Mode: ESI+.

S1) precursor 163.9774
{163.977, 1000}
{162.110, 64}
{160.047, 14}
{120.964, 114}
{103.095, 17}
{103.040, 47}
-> Tentative composition C4H4Cl2N3+. Retention time: 0.3 min.

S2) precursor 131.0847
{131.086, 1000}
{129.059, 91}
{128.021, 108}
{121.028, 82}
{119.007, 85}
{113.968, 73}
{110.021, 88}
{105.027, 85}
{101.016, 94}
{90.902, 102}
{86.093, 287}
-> Ion formula C10H11+; adduct and structure open. This scan alone may not settle the call. Retention time: 2.2 min.

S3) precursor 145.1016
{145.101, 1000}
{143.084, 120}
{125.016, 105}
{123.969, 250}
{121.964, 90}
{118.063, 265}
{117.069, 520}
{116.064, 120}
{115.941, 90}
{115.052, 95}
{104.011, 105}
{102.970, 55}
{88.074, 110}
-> Tentative composition C11H13+. This scan alone may not settle the call. Retention time: 2.7 min.

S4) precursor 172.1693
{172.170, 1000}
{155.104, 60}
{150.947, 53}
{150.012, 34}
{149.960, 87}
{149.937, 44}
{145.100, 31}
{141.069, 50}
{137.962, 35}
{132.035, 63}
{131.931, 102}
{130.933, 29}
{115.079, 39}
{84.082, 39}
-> Tentative composition C10H22NO+. Retention time: 3.0 min.

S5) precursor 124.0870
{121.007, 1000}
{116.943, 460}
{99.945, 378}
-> Tentative composition C6H10N3+. Retention time: 3.3 min.

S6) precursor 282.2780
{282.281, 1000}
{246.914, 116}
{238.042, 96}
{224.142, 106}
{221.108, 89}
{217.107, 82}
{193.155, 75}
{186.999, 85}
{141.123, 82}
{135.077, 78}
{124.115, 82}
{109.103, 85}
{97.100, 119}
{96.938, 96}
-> Tentative composition C18H36NO+. This scan alone may not settle the call. Retention time: 3.8 min.

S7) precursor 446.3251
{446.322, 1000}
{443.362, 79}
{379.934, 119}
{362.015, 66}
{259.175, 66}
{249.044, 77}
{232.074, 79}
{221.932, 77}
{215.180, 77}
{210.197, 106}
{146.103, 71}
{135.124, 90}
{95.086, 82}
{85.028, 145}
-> Fragments with one fitting formula: 95.086 C7H11+, 85.028 C4H5O2+. Retention time: 4.1 min.

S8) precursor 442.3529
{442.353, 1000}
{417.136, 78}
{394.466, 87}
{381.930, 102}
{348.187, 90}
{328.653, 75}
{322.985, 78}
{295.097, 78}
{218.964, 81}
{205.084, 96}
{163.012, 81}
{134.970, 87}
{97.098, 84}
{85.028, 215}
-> Fragments with one fitting formula: 85.028 C4H5O2+. Retention time: 4.1 min.

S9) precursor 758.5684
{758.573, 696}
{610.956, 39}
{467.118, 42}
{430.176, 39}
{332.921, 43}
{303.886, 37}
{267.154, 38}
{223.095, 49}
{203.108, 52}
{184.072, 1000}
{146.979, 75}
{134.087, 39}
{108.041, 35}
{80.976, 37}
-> Tentative composition C42H81NO8P+. Retention time: 6.0 min.

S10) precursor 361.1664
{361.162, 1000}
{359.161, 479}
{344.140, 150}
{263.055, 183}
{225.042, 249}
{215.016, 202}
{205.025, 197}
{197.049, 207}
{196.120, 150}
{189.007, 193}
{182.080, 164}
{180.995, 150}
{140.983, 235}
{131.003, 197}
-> Mass differences fit NH3 to 344.140. Retention time: 7.0 min.

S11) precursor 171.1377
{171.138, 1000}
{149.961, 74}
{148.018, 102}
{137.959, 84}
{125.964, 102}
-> Likely formula C10H18O2 ([M+H]+, ion C10H19O2+). Retention time: 7.3 min.

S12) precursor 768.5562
{766.562, 48}
{766.495, 33}
{630.585, 33}
{630.556, 33}
{629.539, 64}
{628.549, 60}
{627.539, 137}
{623.492, 41}
{585.492, 46}
{581.536, 49}
{342.308, 45}
{184.074, 1000} "C5H15NO4P+"
{157.103, 43}
{146.982, 53}
-> Ion formula C43H79NO8P+; adduct and structure open. Likely class: Glycerophospholipids. This scan alone may not settle the call. (p = 0.91). Retention time: 9.5 min.

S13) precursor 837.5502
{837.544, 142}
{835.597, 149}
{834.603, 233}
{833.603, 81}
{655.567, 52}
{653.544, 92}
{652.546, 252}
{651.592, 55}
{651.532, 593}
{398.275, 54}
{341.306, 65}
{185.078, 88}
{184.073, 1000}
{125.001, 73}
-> Tentative composition C46H79NO10P+. The selected precursor is its M+1 isotope peak. Retention time: 10.1 min.

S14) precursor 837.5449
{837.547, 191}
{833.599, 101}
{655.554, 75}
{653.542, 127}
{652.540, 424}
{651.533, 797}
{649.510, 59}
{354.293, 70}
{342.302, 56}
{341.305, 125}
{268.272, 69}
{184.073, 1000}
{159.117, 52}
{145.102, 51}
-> Likely the lipid PS 40:6 (C46H78NO10P, [M+H]+). The selected precursor is its M+1 isotope peak. (p = 0.75). Retention time: 10.6 min.

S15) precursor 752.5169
{752.520, 819} "C42H75NO8P+ precursor"
{749.526, 130}
{694.454, 202} "C39H67O8P+•"
{693.441, 220}
{574.490, 144}
{573.486, 420} "C37H65O4+"
{569.451, 144}
{551.503, 271} "C35H67O4+"
{547.468, 144}
{390.305, 123}
{361.271, 160}
{184.073, 1000} "C5H15NO4P+"
{146.983, 432}
{86.096, 225} "C5H12N+"
-> Likely formula C42H74NO8P ([M+H]+, ion C42H75NO8P+). This scan alone may not settle the call. (p = 0.71). Retention time: 10.6 min.

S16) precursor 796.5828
{796.586, 275} "C45H83NO8P+ precursor"
{794.605, 136}
{793.482, 101}
{782.600, 113}
{657.576, 174}
{656.564, 315}
{655.564, 1000} "C43H75O4+"
{653.562, 59} "C40H78O4P+"
{342.297, 70}
{185.073, 77}
{184.071, 233}
{162.961, 57}
{133.099, 61}
{75.045, 57}
-> Tentative composition C45H83NO8P+. (p = 0.89). Retention time: 10.7 min.

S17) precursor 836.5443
{836.549, 375} "C46H79NO10P+ precursor"
{834.513, 269}
{833.594, 45}
{782.577, 70}
{653.539, 111}
{652.537, 472}
{651.535, 1000} "C43H71O4+"
{398.262, 41}
{385.271, 76} "C18H42O6P+"
{341.299, 58}
{267.262, 43}
{184.073, 463} "C5H15NO4P+"
{146.982, 49}
{143.084, 44}
-> Likely the lipid PS 40:6 (C46H78NO10P, [M+H]+). (p = 0.87). Retention time: 11.1 min.

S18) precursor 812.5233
{812.517, 302} "C45H76NNaO8P+ precursor"
{810.599, 301}
{809.583, 103}
{808.587, 83}
{769.487, 138}
{675.538, 159}
{672.510, 106}
{671.503, 128}
{649.521, 46} "C43H69O4+"
{627.533, 102}
{185.077, 75}
{184.073, 1000}
{164.008, 91} "C2H8NNaO4P+"
{146.983, 59}
-> Tentative composition C45H76NNaO8P+. This ion alone may not settle the call. (p = 0.70). Retention time: 11.1 min.

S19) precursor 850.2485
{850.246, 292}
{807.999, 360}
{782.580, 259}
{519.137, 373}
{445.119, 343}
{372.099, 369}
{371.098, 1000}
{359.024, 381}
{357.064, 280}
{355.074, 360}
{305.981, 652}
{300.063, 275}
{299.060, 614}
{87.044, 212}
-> Likely siloxane background ion. This scan alone may not settle the call. (p = 0.93). Retention time: 12.1 min.

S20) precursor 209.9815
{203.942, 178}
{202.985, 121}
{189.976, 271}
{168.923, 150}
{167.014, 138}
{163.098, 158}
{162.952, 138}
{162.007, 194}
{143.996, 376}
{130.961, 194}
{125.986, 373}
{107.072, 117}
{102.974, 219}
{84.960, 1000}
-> Likely inorganic or metal-containing ion. (p = 0.65). Retention time: 15.0 min.

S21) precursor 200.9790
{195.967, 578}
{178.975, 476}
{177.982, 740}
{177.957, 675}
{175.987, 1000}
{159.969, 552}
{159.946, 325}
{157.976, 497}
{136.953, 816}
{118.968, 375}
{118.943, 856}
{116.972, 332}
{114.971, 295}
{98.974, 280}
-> Likely inorganic or metal-containing ion. (p = 0.80). Retention time: 15.0 min.

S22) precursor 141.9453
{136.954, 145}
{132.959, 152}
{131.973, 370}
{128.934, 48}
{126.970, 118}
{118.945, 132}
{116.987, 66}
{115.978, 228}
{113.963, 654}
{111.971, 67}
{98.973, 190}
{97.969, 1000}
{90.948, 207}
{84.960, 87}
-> Likely inorganic or metal-containing ion. (p = 0.80). Retention time: 15.0 min.

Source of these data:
Mass spectrometer: maXis
Run type: pooled QC
Title: CalTech murine model autism study
MassIVE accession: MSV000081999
